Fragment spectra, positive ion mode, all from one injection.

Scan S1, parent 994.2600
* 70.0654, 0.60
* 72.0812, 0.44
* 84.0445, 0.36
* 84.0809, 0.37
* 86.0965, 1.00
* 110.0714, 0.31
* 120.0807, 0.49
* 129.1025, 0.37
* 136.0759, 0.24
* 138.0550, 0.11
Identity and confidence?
Low-mass fragments fit 138.0550 C7H8NO2+, 136.0759 C8H10NO+, 129.1025 C6H13N2O+, 120.0807 C8H10N+, 110.0714 C5H8N3+, 86.0965 C5H12N+, 84.0809 C5H10N+, 84.0445 C4H6NO+, 72.0812 C4H10N+, 70.0654 C4H8N+. Often a marker: 136.0759 (tyrosine immonium), 120.0807 (phenylalanine immonium), 110.0714 (histidine immonium); isomers are possible. No confident formula. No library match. Observed at 5.0 min.

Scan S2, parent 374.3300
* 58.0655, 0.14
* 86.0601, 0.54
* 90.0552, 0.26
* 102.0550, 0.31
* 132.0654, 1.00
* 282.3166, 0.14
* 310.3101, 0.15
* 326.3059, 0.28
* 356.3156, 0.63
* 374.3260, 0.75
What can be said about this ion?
Low-mass fragments fit 132.0654 C5H10NO3+, 102.0550 C4H8NO2+, 90.0552 C3H8NO2+, 86.0601 C4H8NO+, 58.0655 C3H8N+. No confident formula. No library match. Observed at 6.2 min.

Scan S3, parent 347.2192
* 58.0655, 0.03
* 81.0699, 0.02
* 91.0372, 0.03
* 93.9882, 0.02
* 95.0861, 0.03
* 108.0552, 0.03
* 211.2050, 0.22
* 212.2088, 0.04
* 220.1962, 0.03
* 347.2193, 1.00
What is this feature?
Tentative composition C19H32NaO4+. Another ion of the same compound would help confirm this. Observed at 5.9 min.
Assigned peaks: 81.0699 C6H9+; 95.0861 C7H11+; 211.2050 C14H27O+; 347.2193 C19H32NaO4+ precursor

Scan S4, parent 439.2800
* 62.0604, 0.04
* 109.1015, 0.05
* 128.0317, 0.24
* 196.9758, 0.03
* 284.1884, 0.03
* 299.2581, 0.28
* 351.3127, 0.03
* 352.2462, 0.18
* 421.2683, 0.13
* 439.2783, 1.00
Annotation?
Tentative composition C21H40N2NaO6+. Observed at 6.0 min.
Assigned peaks: 62.0604 C2H8NO+; 109.1015 C8H13+; 128.0317 C3H7NNaO3+; 299.2581 C18H35O3+; 352.2462 C18H35NNaO4+ (C3H5NO2 lost); 421.2683 C21H38N2NaO5+ (H2O lost); 439.2783 C21H40N2NaO6+ precursor

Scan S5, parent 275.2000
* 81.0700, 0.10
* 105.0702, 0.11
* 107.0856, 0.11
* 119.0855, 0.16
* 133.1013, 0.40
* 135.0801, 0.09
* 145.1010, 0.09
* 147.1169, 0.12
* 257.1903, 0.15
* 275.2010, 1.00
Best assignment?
Tentative composition C18H27O2+. A better scan would help confirm this. Observed at 4.2 min.
Assigned peaks: 81.0700 C6H9+; 105.0702 C8H9+; 107.0856 C8H11+; 119.0855 C9H11+; 133.1013 C10H13+; 135.0801 C9H11O+; 145.1010 C11H13+; 147.1169 C11H15+; 257.1903 C18H25O+ (H2O lost); 275.2010 C18H27O2+ precursor

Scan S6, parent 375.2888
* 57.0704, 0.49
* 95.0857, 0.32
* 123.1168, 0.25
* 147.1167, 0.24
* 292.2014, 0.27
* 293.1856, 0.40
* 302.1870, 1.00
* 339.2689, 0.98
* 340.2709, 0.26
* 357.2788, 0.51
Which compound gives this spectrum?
The ion is C24H39O3+. Observed at 5.3 min.
Assigned peaks: 57.0704 C4H9+; 95.0857 C7H11+; 123.1168 C9H15+; 147.1167 C11H15+; 339.2689 C24H35O+ (2 H2O lost); 357.2788 C24H37O2+ (H2O lost)

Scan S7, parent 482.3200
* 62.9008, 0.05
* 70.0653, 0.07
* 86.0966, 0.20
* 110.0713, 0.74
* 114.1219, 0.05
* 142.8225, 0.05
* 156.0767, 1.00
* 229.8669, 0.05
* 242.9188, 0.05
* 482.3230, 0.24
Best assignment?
Low-mass fragments fit 156.0767 C6H10N3O2+, 110.0713 C5H8N3+, 86.0966 C5H12N+, 70.0653 C4H8N+. Often a marker: 110.0713 (histidine immonium), 86.0966 (leucine or isoleucine immonium); isomers are possible. No confident formula. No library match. Observed at 4.0 min.

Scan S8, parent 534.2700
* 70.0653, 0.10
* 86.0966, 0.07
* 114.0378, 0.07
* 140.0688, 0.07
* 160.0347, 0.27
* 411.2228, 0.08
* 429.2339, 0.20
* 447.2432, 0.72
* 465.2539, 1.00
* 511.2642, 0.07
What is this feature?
Low-mass fragments fit 86.0966 C5H12N+, 70.0653 C4H8N+. No confident formula. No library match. Observed at 4.5 min.

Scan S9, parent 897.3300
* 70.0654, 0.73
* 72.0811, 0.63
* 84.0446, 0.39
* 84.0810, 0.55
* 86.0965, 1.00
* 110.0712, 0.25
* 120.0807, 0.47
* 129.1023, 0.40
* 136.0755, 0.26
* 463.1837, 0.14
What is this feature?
Low-mass fragments fit 129.1023 C6H13N2O+, 120.0807 C8H10N+, 110.0712 C5H8N3+, 86.0965 C5H12N+, 84.0810 C5H10N+, 84.0446 C4H6NO+, 72.0811 C4H10N+, 70.0654 C4H8N+. Often a marker: 120.0807 (phenylalanine immonium), 110.0712 (histidine immonium), 86.0965 (leucine or isoleucine immonium); isomers are possible. No confident formula. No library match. Observed at 4.4 min.

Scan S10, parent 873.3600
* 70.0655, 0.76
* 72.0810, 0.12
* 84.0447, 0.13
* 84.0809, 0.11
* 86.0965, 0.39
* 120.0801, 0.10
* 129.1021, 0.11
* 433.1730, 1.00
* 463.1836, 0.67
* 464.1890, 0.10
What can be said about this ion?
Low-mass fragments fit 120.0801 C8H10N+, 86.0965 C5H12N+, 84.0809 C5H10N+, 84.0447 C4H6NO+, 72.0810 C4H10N+, 70.0655 C4H8N+. Often a marker: 86.0965 (leucine or isoleucine immonium), 70.0655 (proline immonium); isomers are possible. No confident formula. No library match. Observed at 3.7 min.

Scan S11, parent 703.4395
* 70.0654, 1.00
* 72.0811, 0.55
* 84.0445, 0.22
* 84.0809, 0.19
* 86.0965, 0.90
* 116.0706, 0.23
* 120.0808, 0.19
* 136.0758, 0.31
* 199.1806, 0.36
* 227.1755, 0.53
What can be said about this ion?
Ion C36H59N6O8+, likely [M+H]+ of C36H58N6O8; structure open. Observed at 3.5 min.
Ranked candidates for C36H58N6O8 [M+H]+: 0.14 CC(C)CC(N)C(=O)NC(CC(C)C)C(=O)NC(C(=O)NC(C(=O)NC(Cc1ccc(O)cc1)C(=O)N1CCCC1C(=O)O)C(C)C)C(C)C (in silico); 0.86 other
Assigned peaks: 70.0654 C4H8N+; 72.0811 C4H10N+; 84.0445 C4H6NO+; 84.0809 C5H10N+; 86.0965 C5H12N+; 116.0706 C5H10NO2+; 120.0808 C8H10N+; 136.0758 C8H10NO+; 199.1806 C11H23N2O+; 227.1755 C12H23N2O2+

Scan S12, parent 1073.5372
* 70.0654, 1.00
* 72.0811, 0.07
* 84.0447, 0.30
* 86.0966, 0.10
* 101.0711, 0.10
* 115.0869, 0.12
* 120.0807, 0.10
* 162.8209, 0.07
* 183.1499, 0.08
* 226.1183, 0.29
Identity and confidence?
Low-mass fragments fit 120.0807 C8H10N+, 115.0869 C5H11N2O+, 101.0711 C4H9N2O+, 86.0966 C5H12N+, 84.0447 C4H6NO+, 72.0811 C4H10N+, 70.0654 C4H8N+. Often a marker: 84.0447 (glutamate or glutamine fragment), 70.0654 (proline immonium); isomers are possible. No confident formula. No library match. Observed at 3.5 min.

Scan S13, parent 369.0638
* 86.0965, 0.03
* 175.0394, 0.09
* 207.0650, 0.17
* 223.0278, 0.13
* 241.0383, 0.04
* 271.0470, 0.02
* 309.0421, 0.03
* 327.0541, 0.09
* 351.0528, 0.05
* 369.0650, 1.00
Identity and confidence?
Likely metal adduct ion. Observed at 3.8 min.

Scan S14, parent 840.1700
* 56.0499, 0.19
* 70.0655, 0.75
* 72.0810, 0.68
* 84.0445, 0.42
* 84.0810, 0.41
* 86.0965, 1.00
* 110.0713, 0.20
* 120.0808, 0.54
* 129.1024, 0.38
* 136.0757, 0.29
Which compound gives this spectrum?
Low-mass fragments fit 136.0757 C8H10NO+, 129.1024 C6H13N2O+, 120.0808 C8H10N+, 110.0713 C5H8N3+, 86.0965 C5H12N+, 84.0810 C5H10N+, 84.0445 C4H6NO+, 72.0810 C4H10N+, 70.0655 C4H8N+, 56.0499 C3H6N+. Often a marker: 136.0757 (tyrosine immonium), 120.0808 (phenylalanine immonium), 110.0713 (histidine immonium); isomers are possible. No confident formula. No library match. Observed at 4.9 min.

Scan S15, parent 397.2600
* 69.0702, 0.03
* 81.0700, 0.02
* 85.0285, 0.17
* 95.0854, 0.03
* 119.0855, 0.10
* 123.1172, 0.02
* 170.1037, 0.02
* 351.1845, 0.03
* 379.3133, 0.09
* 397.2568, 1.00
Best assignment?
Low-mass fragments fit 170.1037 C6H12N5O+, 123.1172 C9H15+, 119.0855 C9H11+, 95.0854 C7H11+, 85.0285 C4H5O2+, 81.0700 C6H9+, 69.0702 C5H9+. No confident formula. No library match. Observed at 5.7 min.

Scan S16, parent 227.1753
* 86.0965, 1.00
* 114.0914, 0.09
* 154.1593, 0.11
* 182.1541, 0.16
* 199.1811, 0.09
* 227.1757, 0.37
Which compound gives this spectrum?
[M+H]+ of C12H22N2O2; a weak lead is Cyclo(L-leucyl-leucyl), CC(C)CC1NC(=O)C(CC(C)C)NC1=O or something close to it. Likely class: Carboxylic acids and derivatives. Observed at 3.5 min.
Ranked candidates for C12H22N2O2 [M+H]+: 0.50 Cyclo(L-leucyl-leucyl), CC(C)CC1NC(=O)C(CC(C)C)NC1=O; 0.04 Cyclo-(Leu-Ile), CCC(C)C1N=C(O)C(CC(C)C)N=C1O; 0.46 other
Assigned peaks: 86.0965 C5H12N+; 114.0914 C6H12NO+; 154.1593 C10H20N+ (C2H3NO2 lost); 182.1541 C11H20NO+ (CH3NO lost); 199.1811 C11H23N2O+ (CO lost); 227.1757 C12H23N2O2+ precursor

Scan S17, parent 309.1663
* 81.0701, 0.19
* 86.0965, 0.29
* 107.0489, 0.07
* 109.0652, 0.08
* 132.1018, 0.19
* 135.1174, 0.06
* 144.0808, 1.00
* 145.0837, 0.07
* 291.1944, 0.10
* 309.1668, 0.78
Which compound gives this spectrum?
Low-mass fragments fit 135.1174 C10H15+, 109.0652 C7H9O+, 86.0965 C5H12N+, 81.0701 C6H9+. Often a marker: 86.0965 (leucine or isoleucine immonium); isomers are possible. Candidate ion formulas, none certain: C12H25N2O7+ 0.10. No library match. Observed at 4.1 min.

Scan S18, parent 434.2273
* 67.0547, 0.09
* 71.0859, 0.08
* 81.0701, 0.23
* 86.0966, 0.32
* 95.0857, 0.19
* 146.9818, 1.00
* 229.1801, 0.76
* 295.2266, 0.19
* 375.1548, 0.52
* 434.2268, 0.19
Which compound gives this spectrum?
Likely the lipid LPC 10:0 (C18H38NO7P, [M+Na]+). Observed at 4.3 min.
Assigned peaks: 67.0547 C5H7+; 71.0859 C5H11+; 81.0701 C6H9+; 86.0966 C5H12N+; 95.0857 C7H11+; 146.9818 C2H5NaO4P+; 229.1801 C13H25O3+; 375.1548 C15H29NaO7P+ (C3H9N lost); 434.2268 C18H38NNaO7P+ precursor

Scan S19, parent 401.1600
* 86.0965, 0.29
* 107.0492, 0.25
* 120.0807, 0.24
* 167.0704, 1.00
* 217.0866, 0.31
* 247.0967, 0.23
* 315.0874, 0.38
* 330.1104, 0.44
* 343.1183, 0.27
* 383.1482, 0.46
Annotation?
Low-mass fragments fit 120.0807 C8H10N+, 107.0492 C7H7O+, 86.0965 C5H12N+. Often a marker: 120.0807 (phenylalanine immonium), 86.0965 (leucine or isoleucine immonium); isomers are possible. No confident formula. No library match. Observed at 3.8 min.

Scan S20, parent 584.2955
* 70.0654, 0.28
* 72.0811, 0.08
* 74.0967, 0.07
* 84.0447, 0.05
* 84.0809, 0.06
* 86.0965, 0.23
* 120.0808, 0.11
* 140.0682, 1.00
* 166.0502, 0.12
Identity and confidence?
Low-mass fragments fit 120.0808 C8H10N+, 86.0965 C5H12N+, 84.0809 C5H10N+, 84.0447 C4H6NO+, 74.0967 C4H12N+, 72.0811 C4H10N+, 70.0654 C4H8N+. Often a marker: 86.0965 (leucine or isoleucine immonium), 70.0654 (proline immonium); isomers are possible. No confident formula. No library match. Observed at 3.3 min.

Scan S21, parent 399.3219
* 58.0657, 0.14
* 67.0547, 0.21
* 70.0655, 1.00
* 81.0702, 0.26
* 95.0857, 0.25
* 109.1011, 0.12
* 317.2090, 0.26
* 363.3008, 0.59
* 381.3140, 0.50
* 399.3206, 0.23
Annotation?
Ion C22H43N2O4+, likely [M+H]+ of C22H42N2O4; structure open. Observed at 4.4 min.
Assigned peaks: 58.0657 C3H8N+; 67.0547 C5H7+; 70.0655 C4H8N+; 81.0702 C6H9+; 95.0857 C7H11+; 109.1011 C8H13+; 363.3008 C22H39N2O2+ (2 H2O lost); 399.3206 C22H43N2O4+ precursor

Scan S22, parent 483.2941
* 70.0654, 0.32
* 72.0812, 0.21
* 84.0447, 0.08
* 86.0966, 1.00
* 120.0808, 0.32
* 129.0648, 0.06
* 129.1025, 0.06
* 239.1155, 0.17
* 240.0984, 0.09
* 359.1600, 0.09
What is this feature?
Low-mass fragments fit 129.1025 C6H13N2O+, 120.0808 C8H10N+, 86.0966 C5H12N+, 84.0447 C4H6NO+, 72.0812 C4H10N+, 70.0654 C4H8N+. Often a marker: 120.0808 (phenylalanine immonium), 86.0966 (leucine or isoleucine immonium), 70.0654 (proline immonium); isomers are possible. No confident formula. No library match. Observed at 3.6 min.

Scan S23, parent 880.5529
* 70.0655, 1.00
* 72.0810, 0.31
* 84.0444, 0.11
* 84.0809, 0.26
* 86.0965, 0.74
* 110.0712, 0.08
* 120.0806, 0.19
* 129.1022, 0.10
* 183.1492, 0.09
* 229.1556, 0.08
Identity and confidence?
Ion C42H74N9O11+, likely [M+H]+ of C42H73N9O11; structure open. A better scan would help confirm this. Observed at 3.9 min.
Assigned peaks: 70.0655 C4H8N+; 72.0810 C4H10N+; 84.0444 C4H6NO+; 84.0809 C5H10N+; 86.0965 C5H12N+; 110.0712 C5H8N3+; 120.0806 C8H10N+; 129.1022 C6H13N2O+; 183.1492 C10H19N2O+; 229.1556 C11H21N2O3+

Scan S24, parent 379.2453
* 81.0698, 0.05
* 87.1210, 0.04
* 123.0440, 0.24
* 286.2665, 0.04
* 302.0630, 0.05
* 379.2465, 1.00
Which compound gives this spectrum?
Tentative composition C20H36NaO5+. Observed at 6.3 min.
Ranked candidates for C20H36O5 [M+Na]+: 0.22 CC=C(C)C(=O)OC1C(C(C)(C)O)CCC(C)CCCC(C)(O)C1O; 0.78 other
Assigned peaks: 81.0698 C6H9+; 123.0440 C7H7O2+; 379.2465 C20H36NaO5+ precursor

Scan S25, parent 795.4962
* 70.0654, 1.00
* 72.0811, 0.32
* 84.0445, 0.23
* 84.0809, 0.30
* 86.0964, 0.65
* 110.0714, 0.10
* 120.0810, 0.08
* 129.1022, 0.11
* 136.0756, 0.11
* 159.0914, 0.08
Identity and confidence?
Tentative composition C38H67N8O10+. Another ion of the same compound would help confirm this. Observed at 3.8 min.
Assigned peaks: 70.0654 C4H8N+; 72.0811 C4H10N+; 84.0445 C4H6NO+; 84.0809 C5H10N+; 86.0964 C5H12N+; 110.0714 C5H8N3+; 120.0810 C8H10N+; 129.1022 C6H13N2O+; 136.0756 C8H10NO+; 159.0914 C10H11N2+

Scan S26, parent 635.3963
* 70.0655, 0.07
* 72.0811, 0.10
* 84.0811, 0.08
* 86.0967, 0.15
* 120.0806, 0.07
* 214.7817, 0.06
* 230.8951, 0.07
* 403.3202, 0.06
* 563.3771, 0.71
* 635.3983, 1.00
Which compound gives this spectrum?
Low-mass fragments fit 120.0806 C8H10N+, 86.0967 C5H12N+, 84.0811 C5H10N+, 72.0811 C4H10N+, 70.0655 C4H8N+. Often a marker: 86.0967 (leucine or isoleucine immonium); isomers are possible. No confident formula. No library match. Observed at 5.2 min.

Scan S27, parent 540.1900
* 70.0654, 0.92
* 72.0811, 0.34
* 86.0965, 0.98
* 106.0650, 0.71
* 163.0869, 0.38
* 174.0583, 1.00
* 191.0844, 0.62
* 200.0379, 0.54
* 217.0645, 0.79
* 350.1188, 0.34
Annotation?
Low-mass fragments fit 106.0650 C7H8N+, 86.0965 C5H12N+, 72.0811 C4H10N+, 70.0654 C4H8N+. Often a marker: 86.0965 (leucine or isoleucine immonium), 70.0654 (proline immonium); isomers are possible. No confident formula. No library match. Observed at 3.4 min.

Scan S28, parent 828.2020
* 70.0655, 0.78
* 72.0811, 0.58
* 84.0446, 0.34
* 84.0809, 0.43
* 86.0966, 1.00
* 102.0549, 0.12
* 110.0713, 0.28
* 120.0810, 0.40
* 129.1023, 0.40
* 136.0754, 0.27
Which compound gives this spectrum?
Low-mass fragments fit 129.1023 C6H13N2O+, 120.0810 C8H10N+, 110.0713 C5H8N3+, 102.0549 C4H8NO2+, 86.0966 C5H12N+, 84.0809 C5H10N+, 84.0446 C4H6NO+, 72.0811 C4H10N+, 70.0655 C4H8N+. Often a marker: 120.0810 (phenylalanine immonium), 110.0713 (histidine immonium), 86.0966 (leucine or isoleucine immonium); isomers are possible. No confident formula. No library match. Observed at 4.9 min.

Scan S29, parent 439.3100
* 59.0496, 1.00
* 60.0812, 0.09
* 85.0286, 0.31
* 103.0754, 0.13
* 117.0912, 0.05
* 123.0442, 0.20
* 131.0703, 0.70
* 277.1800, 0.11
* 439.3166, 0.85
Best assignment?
Low-mass fragments fit 131.0703 C6H11O3+, 123.0442 C7H7O2+, 103.0754 C5H11O2+, 85.0286 C4H5O2+, 60.0812 C3H10N+, 59.0496 C3H7O+. Often a marker: 85.0286 (the acylcarnitine marker); isomers are possible. No confident formula. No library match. Observed at 4.2 min.

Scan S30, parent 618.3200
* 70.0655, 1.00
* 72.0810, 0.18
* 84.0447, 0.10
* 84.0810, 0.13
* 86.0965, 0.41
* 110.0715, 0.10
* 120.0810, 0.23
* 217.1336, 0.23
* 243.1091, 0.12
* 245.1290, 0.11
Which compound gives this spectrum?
Low-mass fragments fit 120.0810 C8H10N+, 110.0715 C5H8N3+, 86.0965 C5H12N+, 84.0810 C5H10N+, 84.0447 C4H6NO+, 72.0810 C4H10N+, 70.0655 C4H8N+. Often a marker: 120.0810 (phenylalanine immonium), 86.0965 (leucine or isoleucine immonium), 70.0655 (proline immonium); isomers are possible. No confident formula. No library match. Observed at 3.8 min.

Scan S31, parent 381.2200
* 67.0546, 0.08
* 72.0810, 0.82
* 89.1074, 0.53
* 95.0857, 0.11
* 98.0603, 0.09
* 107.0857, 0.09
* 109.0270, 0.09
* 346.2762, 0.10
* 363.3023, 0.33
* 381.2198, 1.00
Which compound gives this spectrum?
Low-mass fragments fit 107.0857 C8H11+, 98.0603 C5H8NO+, 95.0857 C7H11+, 89.1074 C4H13N2+, 72.0810 C4H10N+, 67.0546 C5H7+. No confident formula. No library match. Observed at 4.1 min.

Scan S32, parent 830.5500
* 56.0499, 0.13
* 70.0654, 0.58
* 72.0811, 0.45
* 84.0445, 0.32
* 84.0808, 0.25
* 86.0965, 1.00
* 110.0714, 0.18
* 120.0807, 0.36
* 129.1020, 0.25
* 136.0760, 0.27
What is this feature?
Low-mass fragments fit 136.0760 C8H10NO+, 120.0807 C8H10N+, 110.0714 C5H8N3+, 86.0965 C5H12N+, 84.0808 C5H10N+, 84.0445 C4H6NO+, 72.0811 C4H10N+, 70.0654 C4H8N+, 56.0499 C3H6N+. Often a marker: 136.0760 (tyrosine immonium), 120.0807 (phenylalanine immonium), 110.0714 (histidine immonium); isomers are possible. No confident formula. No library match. Observed at 5.4 min.

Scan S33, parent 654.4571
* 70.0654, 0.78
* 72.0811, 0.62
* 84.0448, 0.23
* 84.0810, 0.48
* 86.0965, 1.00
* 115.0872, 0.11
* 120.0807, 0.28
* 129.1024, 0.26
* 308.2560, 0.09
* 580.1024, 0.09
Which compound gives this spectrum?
Low-mass fragments fit 129.1024 C6H13N2O+, 120.0807 C8H10N+, 115.0872 C5H11N2O+, 86.0965 C5H12N+, 84.0810 C5H10N+, 84.0448 C4H6NO+, 72.0811 C4H10N+, 70.0654 C4H8N+. Often a marker: 120.0807 (phenylalanine immonium), 86.0965 (leucine or isoleucine immonium), 84.0810 (lysine or pipecolate immonium); isomers are possible. No confident formula. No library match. Observed at 4.3 min.

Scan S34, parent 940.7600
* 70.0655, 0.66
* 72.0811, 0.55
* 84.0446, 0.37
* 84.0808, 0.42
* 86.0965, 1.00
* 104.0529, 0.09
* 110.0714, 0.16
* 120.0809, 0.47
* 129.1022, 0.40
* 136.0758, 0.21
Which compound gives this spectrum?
Low-mass fragments fit 136.0758 C8H10NO+, 129.1022 C6H13N2O+, 120.0809 C8H10N+, 110.0714 C5H8N3+, 86.0965 C5H12N+, 84.0808 C5H10N+, 84.0446 C4H6NO+, 72.0811 C4H10N+, 70.0655 C4H8N+. Often a marker: 136.0758 (tyrosine immonium), 120.0809 (phenylalanine immonium), 110.0714 (histidine immonium); isomers are possible. No confident formula. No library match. Observed at 5.2 min.

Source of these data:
Organism or sample type: Mus musculus
MS platform: Q Exactive
Study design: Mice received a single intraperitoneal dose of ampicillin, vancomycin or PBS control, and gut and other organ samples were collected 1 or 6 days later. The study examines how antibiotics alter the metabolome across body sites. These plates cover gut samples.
Material: stomach
Method: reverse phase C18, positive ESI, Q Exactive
Extract: methanol-water (1:1)
Study: ABX 3D Mouse Plates 1-16
